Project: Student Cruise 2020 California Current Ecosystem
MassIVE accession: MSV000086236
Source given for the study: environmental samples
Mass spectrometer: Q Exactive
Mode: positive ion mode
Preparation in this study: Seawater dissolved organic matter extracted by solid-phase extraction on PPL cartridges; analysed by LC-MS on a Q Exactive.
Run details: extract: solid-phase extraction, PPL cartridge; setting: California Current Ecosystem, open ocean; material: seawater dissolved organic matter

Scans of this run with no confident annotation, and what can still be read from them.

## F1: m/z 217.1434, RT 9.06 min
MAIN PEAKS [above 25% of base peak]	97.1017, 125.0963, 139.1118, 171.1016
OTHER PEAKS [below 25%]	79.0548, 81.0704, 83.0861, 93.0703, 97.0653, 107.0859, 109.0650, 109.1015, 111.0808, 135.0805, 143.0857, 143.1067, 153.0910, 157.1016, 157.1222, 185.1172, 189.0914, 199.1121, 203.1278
Likely 10-Methoxy-10-oxodecanoic acid, COC(=O)CCCCCCCCC(=O)O or a close isomer (C11H20O4, [M+H]+). (p = 0.80).
Chance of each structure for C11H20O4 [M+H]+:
Undecanedioic acid, O=C(O)CCCCCCCCCC(=O)O (29%)
Dimethyl azelate, COC(=O)CCCCCCCC(=O)OC (13%)
10-Methoxy-10-oxodecanoic acid, COC(=O)CCCCCCCCC(=O)O (10%)
azelaic acid monoethyl ester, CCOC(=O)CCCCCCCC(=O)O (5%)
none of these (43%)
Assigned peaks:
m/z 79.0548 C6H7+ (loss of C5H14O4)
m/z 81.0704 C6H9+ (loss of C5H12O4)
m/z 83.0861 C6H11+ (loss of C5H10O4)
m/z 93.0703 C7H9+ (loss of C4H12O4)
m/z 97.1017 C7H13+ (loss of C4H8O4)
m/z 107.0859 C8H11+ (loss of C3H10O4)
m/z 109.1015 C8H13+ (loss of C3H8O4)
m/z 125.0963 C8H13O+ (loss of C3H8O3)
m/z 135.0805 C9H11O+ (loss of C2H10O3)
m/z 139.1118 C9H15O+ (loss of C2H6O3)
m/z 153.0910 C9H13O2+ (loss of C2H8O2)
m/z 157.1222 C9H17O2+ (loss of C2H4O2)
m/z 171.1016 C9H15O3+ (loss of C2H6O)
m/z 185.1172 C10H17O3+ (loss of CH4O)
m/z 203.1278 C10H19O4+ (loss of CH2)

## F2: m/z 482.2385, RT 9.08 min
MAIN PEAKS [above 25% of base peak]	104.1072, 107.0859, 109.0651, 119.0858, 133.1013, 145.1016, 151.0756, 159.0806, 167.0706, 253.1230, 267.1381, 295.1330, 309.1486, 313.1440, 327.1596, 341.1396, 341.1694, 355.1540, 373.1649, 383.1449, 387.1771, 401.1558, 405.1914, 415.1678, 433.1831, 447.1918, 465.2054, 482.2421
Ion formula C24H36NO9+; adduct and structure open. (p = 1.00).
Assigned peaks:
m/z 107.0859 C8H11+
m/z 109.0651 C7H9O+
m/z 119.0858 C9H11+
m/z 133.1013 C10H13+
m/z 145.1016 C11H13+
m/z 151.0756 C9H11O2+
m/z 159.0806 C11H11O+
m/z 167.0706 C9H11O3+
m/z 253.1230 C17H17O2+
m/z 355.1540 C21H23O5+ (loss of C3H13NO4)
m/z 373.1649 C21H25O6+ (loss of C3H11NO3)
m/z 405.1914 C22H29O7+ (loss of C2H7NO2)
m/z 482.2421 C24H36NO9+ precursor

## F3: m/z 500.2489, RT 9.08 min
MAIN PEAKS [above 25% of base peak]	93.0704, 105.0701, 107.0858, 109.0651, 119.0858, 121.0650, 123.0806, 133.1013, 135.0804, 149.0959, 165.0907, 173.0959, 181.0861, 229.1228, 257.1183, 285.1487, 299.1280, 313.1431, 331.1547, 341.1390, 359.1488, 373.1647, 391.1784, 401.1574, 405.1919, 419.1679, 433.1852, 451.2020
C24H38NO10+; most likely C24H34O10 as [M+NH4]+. No structure assigned. (p = 0.85).
Assigned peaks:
m/z 93.0704 C7H9+
m/z 105.0701 C8H9+
m/z 107.0858 C8H11+
m/z 109.0651 C7H9O+
m/z 119.0858 C9H11+
m/z 121.0650 C8H9O+
m/z 123.0806 C8H11O+
m/z 133.1013 C10H13+
m/z 135.0804 C9H11O+
m/z 149.0959 C10H13O+
m/z 165.0907 C10H13O2+
m/z 173.0959 C12H13O+
m/z 181.0861 C10H13O3+
m/z 229.1228 C15H17O2+
m/z 257.1183 C16H17O3+
m/z 373.1647 C21H25O6+ (loss of C3H13NO4)
m/z 405.1919 C22H29O7+ (loss of C2H9NO3)

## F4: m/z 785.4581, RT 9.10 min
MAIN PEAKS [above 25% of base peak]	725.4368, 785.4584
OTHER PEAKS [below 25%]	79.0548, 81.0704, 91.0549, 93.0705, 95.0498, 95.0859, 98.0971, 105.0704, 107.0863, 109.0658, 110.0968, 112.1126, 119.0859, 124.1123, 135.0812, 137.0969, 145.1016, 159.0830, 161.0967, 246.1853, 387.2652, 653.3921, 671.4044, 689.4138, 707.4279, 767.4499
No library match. Formula: undetermined. Neutral losses: H2O to 767.4499. Fragments with one fitting formula: 145.1016 C11H13+, 135.0812 C9H11O+, 119.0859 C9H11+, 112.1126 C7H14N+, 110.0968 C7H12N+, 107.0863 C8H11+, 105.0704 C8H9+, 98.0971 C6H12N+, 95.0859 C7H11+, 95.0498 C6H7O+, 93.0705 C7H9+, 91.0549 C7H7+, 81.0704 C6H9+, 79.0548 C6H7+.

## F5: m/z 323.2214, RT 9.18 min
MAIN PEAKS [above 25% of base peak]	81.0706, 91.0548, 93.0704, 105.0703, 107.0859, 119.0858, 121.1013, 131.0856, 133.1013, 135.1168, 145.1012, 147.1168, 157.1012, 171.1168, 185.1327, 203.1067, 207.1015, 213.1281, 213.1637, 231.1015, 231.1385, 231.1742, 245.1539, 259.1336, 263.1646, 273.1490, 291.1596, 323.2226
Tentatively the lipid MG 16:4 (C19H30O4, [M+H]+). (p = 0.51).
Assigned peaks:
m/z 81.0706 C6H9+
m/z 91.0548 C7H7+
m/z 93.0704 C7H9+
m/z 105.0703 C8H9+
m/z 107.0859 C8H11+
m/z 119.0858 C9H11+
m/z 121.1013 C9H13+
m/z 131.0856 C10H11+ (loss of C9H20O4)
m/z 133.1013 C10H13+ (loss of C9H18O4)
m/z 135.1168 C10H15+ (loss of C9H16O4)
m/z 145.1012 C11H13+ (loss of C8H18O4)
m/z 147.1168 C11H15+ (loss of C8H16O4)
m/z 157.1012 C12H13+ (loss of C7H18O4)
m/z 171.1168 C13H15+ (loss of C6H16O4)
m/z 207.1015 C12H15O3+ (loss of C7H16O)
m/z 213.1637 C16H21+ (loss of C3H10O4)
m/z 231.1742 C16H23O+ (loss of C3H8O3)
m/z 245.1539 C16H21O2+ (loss of C3H10O2)
m/z 263.1646 C16H23O3+ (loss of C3H8O)
m/z 323.2226 C19H31O4+ precursor

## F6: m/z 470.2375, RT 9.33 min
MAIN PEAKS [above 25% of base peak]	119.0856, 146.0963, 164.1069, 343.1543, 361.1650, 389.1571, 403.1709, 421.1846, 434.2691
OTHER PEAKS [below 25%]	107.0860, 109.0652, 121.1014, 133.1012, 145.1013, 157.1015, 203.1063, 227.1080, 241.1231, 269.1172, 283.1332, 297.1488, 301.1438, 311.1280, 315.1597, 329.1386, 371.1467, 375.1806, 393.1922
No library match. Formula: undetermined. Fragments with one fitting formula: 157.1015 C12H13+, 146.0963 C10H12N+, 145.1013 C11H13+, 133.1012 C10H13+, 121.1014 C9H13+, 119.0856 C9H11+, 109.0652 C7H9O+, 107.0860 C8H11+.

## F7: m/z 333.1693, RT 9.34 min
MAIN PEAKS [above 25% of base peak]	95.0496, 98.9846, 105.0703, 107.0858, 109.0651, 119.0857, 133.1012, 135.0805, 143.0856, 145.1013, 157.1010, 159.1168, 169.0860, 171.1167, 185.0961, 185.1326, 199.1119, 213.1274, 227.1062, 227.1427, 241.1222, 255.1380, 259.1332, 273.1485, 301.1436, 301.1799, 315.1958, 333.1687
Ion formula C19H25O5+; adduct and structure open. A better scan would help confirm this. (p = 0.97).
Assigned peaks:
m/z 95.0496 C6H7O+
m/z 105.0703 C8H9+
m/z 107.0858 C8H11+
m/z 109.0651 C7H9O+
m/z 119.0857 C9H11+
m/z 133.1012 C10H13+
m/z 135.0805 C9H11O+ (loss of C10H14O4)
m/z 143.0856 C11H11+ (loss of C8H14O5)
m/z 145.1013 C11H13+ (loss of C8H12O5)
m/z 157.1010 C12H13+ (loss of C7H12O5)
m/z 159.1168 C12H15+ (loss of C7H10O5)
m/z 169.0860 C9H13O3+ (loss of C10H12O2)
m/z 171.1167 C13H15+ (loss of C6H10O5)
m/z 185.0961 C13H13O+ (loss of C6H12O4)
m/z 185.1326 C14H17+ (loss of C5H8O5)
m/z 199.1119 C14H15O+ (loss of C5H10O4)
m/z 213.1274 C15H17O+ (loss of C4H8O4)
m/z 227.1427 C16H19O+ (loss of C3H6O4)
m/z 241.1222 C16H17O2+ (loss of C3H8O3)
m/z 255.1380 C17H19O2+ (loss of C2H6O3)
m/z 259.1332 C16H19O3+ (loss of C3H6O2)
m/z 273.1485 C17H21O3+ (loss of C2H4O2)
m/z 301.1436 C18H21O4+ (loss of CH4O)
m/z 333.1687 C19H25O5+ precursor

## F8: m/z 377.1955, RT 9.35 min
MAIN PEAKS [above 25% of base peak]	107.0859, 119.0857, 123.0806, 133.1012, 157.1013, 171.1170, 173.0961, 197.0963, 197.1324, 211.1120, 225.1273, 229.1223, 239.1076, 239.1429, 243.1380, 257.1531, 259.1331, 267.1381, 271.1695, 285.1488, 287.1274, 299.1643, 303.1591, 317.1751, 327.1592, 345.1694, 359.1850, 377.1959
C21H29O6+; most likely C21H28O6 as [M+H]+. No structure assigned. (p = 0.87).
Assigned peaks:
m/z 107.0859 C8H11+
m/z 119.0857 C9H11+
m/z 123.0806 C8H11O+
m/z 133.1012 C10H13+
m/z 157.1013 C12H13+
m/z 171.1170 C13H15+
m/z 173.0961 C12H13O+
m/z 197.0963 C14H13O+ (loss of C7H16O5)
m/z 197.1324 C15H17+ (loss of C6H12O6)
m/z 211.1120 C15H15O+ (loss of C6H14O5)
m/z 225.1273 C16H17O+ (loss of C5H12O5)
m/z 229.1223 C15H17O2+ (loss of C6H12O4)
m/z 239.1429 C17H19O+ (loss of C4H10O5)
m/z 243.1380 C16H19O2+ (loss of C5H10O4)
m/z 259.1331 C16H19O3+ (loss of C5H10O3)
m/z 267.1381 C18H19O2+ (loss of C3H10O4)
m/z 271.1695 C18H23O2+ (loss of C3H6O4)
m/z 285.1488 C18H21O3+ (loss of C3H8O3)
m/z 299.1643 C19H23O3+ (loss of C2H6O3)
m/z 303.1591 C18H23O4+ (loss of C3H6O2)
m/z 317.1751 C19H25O4+ (loss of C2H4O2)
m/z 327.1592 C20H23O4+ (loss of CH6O2)
m/z 377.1959 C21H29O6+ precursor
